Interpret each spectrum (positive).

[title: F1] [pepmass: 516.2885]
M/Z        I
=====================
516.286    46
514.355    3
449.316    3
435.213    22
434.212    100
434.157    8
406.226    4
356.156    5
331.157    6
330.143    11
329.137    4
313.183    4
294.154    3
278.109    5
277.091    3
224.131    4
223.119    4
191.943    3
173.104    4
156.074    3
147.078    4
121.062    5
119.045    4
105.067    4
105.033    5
Candidate ion formulas, none certain: C28H42N3O4S+ 0.08. Elutes at 439 s.

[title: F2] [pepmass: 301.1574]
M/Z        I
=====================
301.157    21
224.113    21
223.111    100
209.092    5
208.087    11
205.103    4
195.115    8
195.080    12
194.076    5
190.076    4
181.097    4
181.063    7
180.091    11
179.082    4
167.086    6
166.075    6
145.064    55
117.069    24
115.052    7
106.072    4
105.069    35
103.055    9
Tentative composition C22H21O+. Elutes at 447 s.
Annotated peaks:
301.157 = C22H21O+ precursor
223.111 = C16H15O+
195.080 = C14H11O+
181.063 = C13H9O+
167.086 = C13H11+
145.064 = C10H9O+
117.069 = C9H9+
105.069 = C8H9+
103.055 = C8H7+

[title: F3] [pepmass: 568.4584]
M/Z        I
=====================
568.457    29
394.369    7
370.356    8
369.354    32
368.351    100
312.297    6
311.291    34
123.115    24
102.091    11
C33H62NO6+; most likely C33H61NO6 as [M+H]+. No structure assigned. Elutes at 449 s.
Annotated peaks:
568.457 = C33H62NO6+ precursor
394.369 = C25H48NO2+
368.351 = C23H46NO2+
102.091 = C5H12NO+
Chance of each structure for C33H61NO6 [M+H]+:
CCCCCCCCCCCCCCCCCC(=O)OCCN1C(C)(C)CC(OC(=O)CCC(=O)O)CC1(C)C (in silico) (0.22)
none of these (0.78)

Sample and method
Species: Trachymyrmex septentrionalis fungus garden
MS platform: maXis
Sample: latitude and longitude as deposited: 34.58 N, 78.45 W; extract: dichloromethane-methanol 2:1; material: fungus garden; method: reverse phase C18, ESI positive, maXis Q-TOF
Data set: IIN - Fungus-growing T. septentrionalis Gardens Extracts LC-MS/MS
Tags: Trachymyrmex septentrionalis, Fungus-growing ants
